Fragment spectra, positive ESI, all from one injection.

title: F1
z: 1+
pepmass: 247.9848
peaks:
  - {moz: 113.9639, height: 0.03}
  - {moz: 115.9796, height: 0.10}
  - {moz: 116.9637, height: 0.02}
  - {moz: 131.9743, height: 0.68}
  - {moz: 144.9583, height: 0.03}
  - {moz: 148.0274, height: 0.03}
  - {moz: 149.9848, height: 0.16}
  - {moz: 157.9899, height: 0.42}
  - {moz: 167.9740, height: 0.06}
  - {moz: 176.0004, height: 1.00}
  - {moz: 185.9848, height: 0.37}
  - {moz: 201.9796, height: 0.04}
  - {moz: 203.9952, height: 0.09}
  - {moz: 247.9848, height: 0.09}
Likely iron adduct ion: FeC6H10NO6+. Retention time: 3.8 min.

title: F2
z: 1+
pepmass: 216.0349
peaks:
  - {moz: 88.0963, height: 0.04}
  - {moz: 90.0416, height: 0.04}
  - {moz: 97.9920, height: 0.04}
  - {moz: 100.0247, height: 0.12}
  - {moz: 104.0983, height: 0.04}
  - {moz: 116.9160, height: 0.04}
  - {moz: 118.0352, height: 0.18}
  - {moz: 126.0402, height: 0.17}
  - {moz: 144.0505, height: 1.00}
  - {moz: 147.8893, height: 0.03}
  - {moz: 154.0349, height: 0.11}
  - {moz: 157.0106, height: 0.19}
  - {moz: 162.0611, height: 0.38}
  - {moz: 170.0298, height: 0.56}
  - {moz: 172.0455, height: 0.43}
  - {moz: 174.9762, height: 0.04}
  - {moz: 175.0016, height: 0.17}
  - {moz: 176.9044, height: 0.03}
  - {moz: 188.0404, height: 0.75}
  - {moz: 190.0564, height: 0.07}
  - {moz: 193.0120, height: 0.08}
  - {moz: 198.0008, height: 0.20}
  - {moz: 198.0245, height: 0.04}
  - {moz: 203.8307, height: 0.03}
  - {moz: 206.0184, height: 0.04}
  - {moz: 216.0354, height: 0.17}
Precursor loses CO to 188.0404, CO2 to 172.0455, CH2O2 to 170.0298. Retention time: 3.8 min.

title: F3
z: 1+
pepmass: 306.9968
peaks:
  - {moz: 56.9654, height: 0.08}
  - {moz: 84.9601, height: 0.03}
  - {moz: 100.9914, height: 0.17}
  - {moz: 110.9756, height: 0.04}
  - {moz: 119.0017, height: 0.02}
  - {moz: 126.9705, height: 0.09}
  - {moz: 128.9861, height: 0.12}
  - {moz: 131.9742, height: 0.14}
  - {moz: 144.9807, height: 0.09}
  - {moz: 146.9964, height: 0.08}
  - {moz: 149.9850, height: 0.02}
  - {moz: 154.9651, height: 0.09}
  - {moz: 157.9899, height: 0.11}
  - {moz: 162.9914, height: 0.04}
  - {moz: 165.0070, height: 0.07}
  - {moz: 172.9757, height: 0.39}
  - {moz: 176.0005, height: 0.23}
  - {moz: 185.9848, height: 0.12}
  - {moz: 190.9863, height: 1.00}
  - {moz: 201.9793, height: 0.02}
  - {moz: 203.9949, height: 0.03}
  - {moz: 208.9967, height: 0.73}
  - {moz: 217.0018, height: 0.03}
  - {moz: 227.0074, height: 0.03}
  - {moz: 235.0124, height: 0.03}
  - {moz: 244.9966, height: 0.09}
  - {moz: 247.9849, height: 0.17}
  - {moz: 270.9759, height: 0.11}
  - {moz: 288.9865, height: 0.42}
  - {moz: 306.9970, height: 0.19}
Likely calcium adduct ion: CaC8H11O10+. Retention time: 3.8 min.

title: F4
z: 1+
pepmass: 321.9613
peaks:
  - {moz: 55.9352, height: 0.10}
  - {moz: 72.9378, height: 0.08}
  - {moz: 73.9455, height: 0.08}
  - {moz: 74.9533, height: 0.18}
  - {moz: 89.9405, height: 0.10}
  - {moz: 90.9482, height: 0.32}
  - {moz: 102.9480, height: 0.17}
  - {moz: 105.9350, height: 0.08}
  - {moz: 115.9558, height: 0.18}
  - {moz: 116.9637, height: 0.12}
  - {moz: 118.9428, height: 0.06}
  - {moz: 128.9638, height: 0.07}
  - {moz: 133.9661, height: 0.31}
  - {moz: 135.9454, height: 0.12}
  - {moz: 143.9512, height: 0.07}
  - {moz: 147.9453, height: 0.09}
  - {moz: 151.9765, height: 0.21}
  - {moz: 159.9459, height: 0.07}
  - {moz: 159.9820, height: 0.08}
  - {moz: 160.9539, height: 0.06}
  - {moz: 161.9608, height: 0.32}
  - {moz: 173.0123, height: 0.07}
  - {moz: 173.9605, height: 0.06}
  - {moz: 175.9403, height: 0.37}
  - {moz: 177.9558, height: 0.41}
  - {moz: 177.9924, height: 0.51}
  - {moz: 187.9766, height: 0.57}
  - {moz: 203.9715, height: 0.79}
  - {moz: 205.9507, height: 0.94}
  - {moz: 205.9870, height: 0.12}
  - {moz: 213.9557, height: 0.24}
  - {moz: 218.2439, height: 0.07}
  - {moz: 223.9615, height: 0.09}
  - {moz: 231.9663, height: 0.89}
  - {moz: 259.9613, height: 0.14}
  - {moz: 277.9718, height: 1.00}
Likely inorganic or metal-containing ion. Retention time: 3.8 min.

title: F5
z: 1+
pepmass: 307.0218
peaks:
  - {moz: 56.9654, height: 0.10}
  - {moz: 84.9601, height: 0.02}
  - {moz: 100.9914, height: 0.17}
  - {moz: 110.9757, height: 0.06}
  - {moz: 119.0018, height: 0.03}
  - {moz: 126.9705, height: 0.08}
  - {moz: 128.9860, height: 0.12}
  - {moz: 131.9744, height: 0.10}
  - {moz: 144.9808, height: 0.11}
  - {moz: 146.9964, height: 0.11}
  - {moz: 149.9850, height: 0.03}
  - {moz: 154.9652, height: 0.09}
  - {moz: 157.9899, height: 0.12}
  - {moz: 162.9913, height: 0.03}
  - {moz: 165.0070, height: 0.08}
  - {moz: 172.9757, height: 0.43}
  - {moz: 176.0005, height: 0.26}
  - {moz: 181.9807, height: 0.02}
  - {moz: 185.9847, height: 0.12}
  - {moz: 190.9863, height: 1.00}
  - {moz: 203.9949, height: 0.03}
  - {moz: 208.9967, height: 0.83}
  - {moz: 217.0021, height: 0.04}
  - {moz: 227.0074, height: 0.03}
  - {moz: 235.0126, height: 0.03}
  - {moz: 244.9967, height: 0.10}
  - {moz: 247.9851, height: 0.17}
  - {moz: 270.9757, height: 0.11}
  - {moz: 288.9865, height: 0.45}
Likely metal adduct ion. Retention time: 3.8 min.

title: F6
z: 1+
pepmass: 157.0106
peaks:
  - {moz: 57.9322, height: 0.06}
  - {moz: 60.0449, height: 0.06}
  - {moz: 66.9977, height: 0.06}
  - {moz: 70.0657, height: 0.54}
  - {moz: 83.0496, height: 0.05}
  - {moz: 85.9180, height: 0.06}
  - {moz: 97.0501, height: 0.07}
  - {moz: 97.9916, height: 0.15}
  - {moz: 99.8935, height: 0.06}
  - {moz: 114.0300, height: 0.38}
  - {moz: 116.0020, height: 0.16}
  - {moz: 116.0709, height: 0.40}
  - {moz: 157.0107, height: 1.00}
Not annotated. Retention time: 3.8 min.

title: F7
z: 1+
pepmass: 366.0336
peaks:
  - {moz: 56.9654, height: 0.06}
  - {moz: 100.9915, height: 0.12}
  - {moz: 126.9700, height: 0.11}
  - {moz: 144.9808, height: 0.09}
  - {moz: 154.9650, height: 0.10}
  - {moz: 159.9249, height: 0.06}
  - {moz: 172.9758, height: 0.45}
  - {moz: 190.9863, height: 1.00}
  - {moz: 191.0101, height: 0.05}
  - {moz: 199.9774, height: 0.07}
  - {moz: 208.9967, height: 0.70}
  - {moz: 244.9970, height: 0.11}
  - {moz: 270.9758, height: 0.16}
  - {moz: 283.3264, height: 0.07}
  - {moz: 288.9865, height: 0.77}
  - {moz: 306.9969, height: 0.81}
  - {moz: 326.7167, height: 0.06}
Likely inorganic or metal-containing ion. Retention time: 3.8 min.

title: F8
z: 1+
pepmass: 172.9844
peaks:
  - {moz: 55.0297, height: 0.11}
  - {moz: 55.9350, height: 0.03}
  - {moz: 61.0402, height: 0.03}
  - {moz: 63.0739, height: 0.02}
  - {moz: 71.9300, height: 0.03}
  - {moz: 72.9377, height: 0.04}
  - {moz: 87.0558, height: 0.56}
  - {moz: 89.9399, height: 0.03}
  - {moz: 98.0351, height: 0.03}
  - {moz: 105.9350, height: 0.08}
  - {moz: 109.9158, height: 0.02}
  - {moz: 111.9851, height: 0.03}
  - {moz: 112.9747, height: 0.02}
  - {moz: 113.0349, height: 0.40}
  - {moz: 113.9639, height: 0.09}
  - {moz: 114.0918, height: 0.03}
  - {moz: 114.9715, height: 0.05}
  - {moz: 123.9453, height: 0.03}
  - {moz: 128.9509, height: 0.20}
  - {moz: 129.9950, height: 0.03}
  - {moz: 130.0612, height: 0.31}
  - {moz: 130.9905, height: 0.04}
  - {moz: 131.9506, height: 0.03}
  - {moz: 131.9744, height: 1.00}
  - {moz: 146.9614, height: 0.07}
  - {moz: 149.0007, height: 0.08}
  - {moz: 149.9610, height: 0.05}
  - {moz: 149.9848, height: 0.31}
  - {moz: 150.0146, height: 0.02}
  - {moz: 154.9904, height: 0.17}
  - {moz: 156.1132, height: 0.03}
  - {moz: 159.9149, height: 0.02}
No confident match or formula. Retention time: 3.8 min.

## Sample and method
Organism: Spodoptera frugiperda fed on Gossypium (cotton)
Acquired on: Q Exactive
Preparation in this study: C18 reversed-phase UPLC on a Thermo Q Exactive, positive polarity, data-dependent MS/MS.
Material: larval faeces
Method: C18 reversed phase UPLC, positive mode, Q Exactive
Project: Massive Cotton pos gutcontent faeces
